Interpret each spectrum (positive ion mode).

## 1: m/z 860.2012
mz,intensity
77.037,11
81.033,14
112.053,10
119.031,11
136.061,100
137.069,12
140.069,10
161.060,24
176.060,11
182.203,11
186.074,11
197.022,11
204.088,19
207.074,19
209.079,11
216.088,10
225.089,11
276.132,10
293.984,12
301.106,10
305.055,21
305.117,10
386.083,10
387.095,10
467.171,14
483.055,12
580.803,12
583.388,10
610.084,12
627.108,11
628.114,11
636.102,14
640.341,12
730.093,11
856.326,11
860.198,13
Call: Best ion formula, uncertain: C30H40N9O17P2+. tR 2.7 min.
Peak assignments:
77.037 C6H5+
81.033 C5H5O+
176.060 C3H16NO3P2+
860.198 C30H40N9O17P2+ precursor
Candidates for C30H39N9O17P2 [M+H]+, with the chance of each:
Cc1cn(C2CC(O)C(COP(=O)(O)OC3CC(n4cc(C)c(=O)[nH]c4=O)OC3COP(=O)(O)OC3CC(n4cnc5c(N)ncnc54)OC3CO)O2)c(=O)[nH]c1=O 21%
Cc1cn(C2CC(OP(=O)(O)OCC3OC(n4cc(C)c(=O)[nH]c4=O)CC3OP(=O)(O)OCC3OC(n4cnc5c(N)ncnc54)CC3O)C(CO)O2)c(=O)[nH]c1=O 14%
Cc1cn(C2CC(O)C(COP(=O)(O)OC3CC(n4cnc5c(N)ncnc54)OC3COP(=O)(O)OC3CC(n4cc(C)c(=O)[nH]c4=O)OC3CO)O2)c(=O)[nH]c1=O 8%
Cc1cn(C2CC(O)C(COP(=O)(O)OC3CC(n4cnc5cnc(N)nc54)OC3COP(=O)(O)OC3CC(n4cc(C)c(=O)[nH]c4=O)OC3CO)O2)c(=O)[nH]c1=O 7%
other 50%

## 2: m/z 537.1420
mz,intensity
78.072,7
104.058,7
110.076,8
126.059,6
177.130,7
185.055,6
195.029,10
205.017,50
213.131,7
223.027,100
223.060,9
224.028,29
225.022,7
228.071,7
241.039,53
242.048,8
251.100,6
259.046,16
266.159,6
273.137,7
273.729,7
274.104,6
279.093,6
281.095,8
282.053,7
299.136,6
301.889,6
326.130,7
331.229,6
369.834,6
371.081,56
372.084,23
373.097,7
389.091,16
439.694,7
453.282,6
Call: No annotation. tR 3.3 min.

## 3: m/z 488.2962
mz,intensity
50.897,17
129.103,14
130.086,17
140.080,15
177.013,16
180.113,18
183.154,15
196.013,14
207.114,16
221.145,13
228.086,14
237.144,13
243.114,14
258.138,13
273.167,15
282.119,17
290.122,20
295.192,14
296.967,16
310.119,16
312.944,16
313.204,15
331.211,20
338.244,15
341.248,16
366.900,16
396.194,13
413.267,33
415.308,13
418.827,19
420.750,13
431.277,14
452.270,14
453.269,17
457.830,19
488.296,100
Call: Best ion formula, uncertain: C26H43NNaO6+. A better scan would help confirm this. tR 4.6 min.

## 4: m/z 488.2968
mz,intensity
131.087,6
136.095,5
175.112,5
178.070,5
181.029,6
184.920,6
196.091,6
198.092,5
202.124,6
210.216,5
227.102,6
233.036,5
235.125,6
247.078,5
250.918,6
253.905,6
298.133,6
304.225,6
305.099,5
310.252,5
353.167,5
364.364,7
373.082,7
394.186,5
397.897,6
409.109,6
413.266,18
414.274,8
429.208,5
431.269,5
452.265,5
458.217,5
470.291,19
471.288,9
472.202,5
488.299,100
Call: Best ion formula, uncertain: C26H43NNaO6+. A better scan would help confirm this. tR 5.0 min.

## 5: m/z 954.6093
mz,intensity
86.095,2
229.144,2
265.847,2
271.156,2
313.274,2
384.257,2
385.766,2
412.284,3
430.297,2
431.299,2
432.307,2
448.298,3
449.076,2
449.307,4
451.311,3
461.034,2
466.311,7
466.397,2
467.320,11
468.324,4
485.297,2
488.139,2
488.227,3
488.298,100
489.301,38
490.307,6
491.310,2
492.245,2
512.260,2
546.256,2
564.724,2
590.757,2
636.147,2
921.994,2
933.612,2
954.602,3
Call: Composition C52H86N2NaO12+; not identified further. What was isolated is the M+1 isotope of that ion. tR 5.1 min.

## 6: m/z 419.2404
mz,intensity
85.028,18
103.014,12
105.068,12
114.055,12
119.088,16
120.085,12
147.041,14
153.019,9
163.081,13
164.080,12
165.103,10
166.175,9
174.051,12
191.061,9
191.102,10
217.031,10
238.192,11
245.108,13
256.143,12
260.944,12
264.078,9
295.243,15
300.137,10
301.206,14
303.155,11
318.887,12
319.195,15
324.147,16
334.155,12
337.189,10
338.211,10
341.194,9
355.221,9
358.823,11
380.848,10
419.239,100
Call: Best ion formula, uncertain: C22H36NaO6+. This ion alone may not settle the call. tR 5.9 min.

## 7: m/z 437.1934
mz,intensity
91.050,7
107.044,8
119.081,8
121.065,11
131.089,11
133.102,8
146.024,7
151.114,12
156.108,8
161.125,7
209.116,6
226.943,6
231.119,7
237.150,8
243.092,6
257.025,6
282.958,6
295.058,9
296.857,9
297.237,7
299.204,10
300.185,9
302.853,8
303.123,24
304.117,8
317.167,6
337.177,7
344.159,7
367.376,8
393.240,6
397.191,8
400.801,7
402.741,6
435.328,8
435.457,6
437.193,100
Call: Best ion formula, uncertain: C24H30NaO6+. A better scan would help confirm this. tR 6.1 min.

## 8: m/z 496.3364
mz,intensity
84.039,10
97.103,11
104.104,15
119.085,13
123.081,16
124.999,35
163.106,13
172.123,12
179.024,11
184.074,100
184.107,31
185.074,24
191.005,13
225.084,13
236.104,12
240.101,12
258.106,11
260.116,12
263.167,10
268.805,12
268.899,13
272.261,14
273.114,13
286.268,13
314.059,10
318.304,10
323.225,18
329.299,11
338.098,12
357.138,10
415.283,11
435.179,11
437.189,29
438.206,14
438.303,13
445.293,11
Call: Composition C24H51NO7P+; not identified further. A better scan would help confirm this. tR 6.1 min.

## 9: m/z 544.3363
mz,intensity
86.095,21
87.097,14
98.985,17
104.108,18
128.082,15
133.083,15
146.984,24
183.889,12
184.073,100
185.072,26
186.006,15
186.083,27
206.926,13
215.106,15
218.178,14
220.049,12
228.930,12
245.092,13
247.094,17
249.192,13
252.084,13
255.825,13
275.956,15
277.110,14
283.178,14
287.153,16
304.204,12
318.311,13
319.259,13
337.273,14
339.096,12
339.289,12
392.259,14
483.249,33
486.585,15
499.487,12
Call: A weak lead: LPC 20:4, C28H50NO7P, [M+H]+. A better scan would help confirm this. tR 6.3 min.
Peak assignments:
98.985 H4O4P+
104.108 C5H14NO+
146.984 C4H4O4P+
215.106 C14H15O2+
245.092 C11H18O4P+
247.094 C7H20O7P+
283.178 C15H25NO4+•
287.153 C17H21NO3+•
304.204 C15H31NO3P+
337.273 C21H37O3+
339.289 C21H39O3+
392.259 C26H34NO2+

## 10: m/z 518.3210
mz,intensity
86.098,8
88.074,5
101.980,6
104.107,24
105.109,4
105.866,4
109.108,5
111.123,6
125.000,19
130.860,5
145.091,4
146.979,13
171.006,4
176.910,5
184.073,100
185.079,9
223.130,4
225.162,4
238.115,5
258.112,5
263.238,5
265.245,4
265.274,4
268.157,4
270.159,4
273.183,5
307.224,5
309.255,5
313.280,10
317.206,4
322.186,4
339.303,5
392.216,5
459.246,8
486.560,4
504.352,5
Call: Composition C24H50NNaO7P+; not identified further. Likely class: Glycerophospholipids. A better scan would help confirm this. tR 6.6 min.
Peak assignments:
104.107 C5H14NO+
223.130 C11H20NaO3+
263.238 C18H31O+
307.224 C17H32NaO3+
392.216 C16H36NNaO6P+
459.246 C21H41NaO7P+

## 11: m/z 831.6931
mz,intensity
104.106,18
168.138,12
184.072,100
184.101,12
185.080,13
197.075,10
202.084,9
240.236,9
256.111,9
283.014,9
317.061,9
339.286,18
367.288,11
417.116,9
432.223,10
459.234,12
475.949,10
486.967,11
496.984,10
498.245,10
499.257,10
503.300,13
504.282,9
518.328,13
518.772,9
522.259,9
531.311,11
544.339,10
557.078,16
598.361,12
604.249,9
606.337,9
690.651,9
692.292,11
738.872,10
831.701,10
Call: A weak lead: SM 42:1;O3, C47H95N2O7P, [M+H]+. tR 6.8 min.

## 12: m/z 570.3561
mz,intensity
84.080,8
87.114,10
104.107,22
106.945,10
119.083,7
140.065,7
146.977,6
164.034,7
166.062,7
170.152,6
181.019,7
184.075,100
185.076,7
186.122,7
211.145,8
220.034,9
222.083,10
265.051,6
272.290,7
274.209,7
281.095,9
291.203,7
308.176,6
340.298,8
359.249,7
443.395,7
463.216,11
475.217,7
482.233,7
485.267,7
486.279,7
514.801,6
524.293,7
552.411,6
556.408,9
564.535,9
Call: A weak lead: LPC 22:5, C30H52NO7P, [M+H]+. tR 6.9 min.
Peak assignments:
84.080 C5H10N+
104.107 C5H14NO+
164.034 C8H6NO3+
166.062 C5H13NO3P+
211.145 C9H24O3P+
340.298 C24H38N+
485.267 C25H42O7P+
486.279 C28H41NO4P+

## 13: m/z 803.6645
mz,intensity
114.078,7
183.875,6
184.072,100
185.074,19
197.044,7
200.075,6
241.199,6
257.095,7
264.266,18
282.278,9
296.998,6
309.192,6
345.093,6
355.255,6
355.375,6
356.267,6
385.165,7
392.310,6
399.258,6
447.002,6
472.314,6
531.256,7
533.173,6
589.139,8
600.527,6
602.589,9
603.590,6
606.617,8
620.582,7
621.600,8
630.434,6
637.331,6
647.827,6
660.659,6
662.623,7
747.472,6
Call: Best ion formula, uncertain: C45H92N2O7P+. tR 7.1 min.
Peak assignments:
282.278 C18H36NO+
602.589 C40H76NO2+
606.617 C40H80NO2+
621.600 C44H77O+

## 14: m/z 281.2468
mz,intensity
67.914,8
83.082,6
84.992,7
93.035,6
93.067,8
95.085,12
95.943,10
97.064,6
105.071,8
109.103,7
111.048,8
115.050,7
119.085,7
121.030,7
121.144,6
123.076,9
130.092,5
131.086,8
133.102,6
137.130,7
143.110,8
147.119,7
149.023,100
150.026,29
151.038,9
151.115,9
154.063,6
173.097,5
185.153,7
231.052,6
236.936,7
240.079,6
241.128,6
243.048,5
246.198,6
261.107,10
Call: Best ion formula, uncertain: C18H33O2+. A better scan would help confirm this. Some main peaks are unassigned, so the spectrum may be mixed. tR 7.2 min.

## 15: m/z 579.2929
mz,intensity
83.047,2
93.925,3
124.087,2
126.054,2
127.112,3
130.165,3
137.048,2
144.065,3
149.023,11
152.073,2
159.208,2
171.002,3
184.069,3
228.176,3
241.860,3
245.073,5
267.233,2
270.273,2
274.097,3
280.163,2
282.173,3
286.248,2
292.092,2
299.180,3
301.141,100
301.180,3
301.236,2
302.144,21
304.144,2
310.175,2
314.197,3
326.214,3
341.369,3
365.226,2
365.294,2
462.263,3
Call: Best ion formula, uncertain: C32H44NaO8+. tR 7.4 min.
Peak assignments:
149.023 C8H5O3+
301.141 C16H22NaO4+

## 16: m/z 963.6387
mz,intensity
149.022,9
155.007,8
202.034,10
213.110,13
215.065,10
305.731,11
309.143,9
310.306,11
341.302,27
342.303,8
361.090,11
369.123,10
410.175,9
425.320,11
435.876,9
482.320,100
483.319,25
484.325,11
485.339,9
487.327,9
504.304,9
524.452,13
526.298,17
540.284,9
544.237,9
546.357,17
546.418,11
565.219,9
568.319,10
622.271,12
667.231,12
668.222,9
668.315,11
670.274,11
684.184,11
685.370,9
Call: Best ion formula, uncertain: C46H97N2O14P2+. A better scan would help confirm this. tR 7.4 min.
Peak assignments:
149.022 C8H5O3+
202.034 C7H8NO6+
215.065 C8H11N2O5+
309.143 C15H21N2O5+
546.418 C30H62NO3P2+
565.219 C21H43O13P2+
622.271 C24H50NO13P2+
668.315 C26H56NO14P2+
685.370 C28H63O14P2+

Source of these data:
Study organism: Pseudomonas aeruginosa group
MS platform: maXis
Material: sputum culture in artificial CF medium
Health: cystic fibrosis
Setting: pH 6.5
Dataset: WinCF pH Experiments
Tags: cystic fibrosis
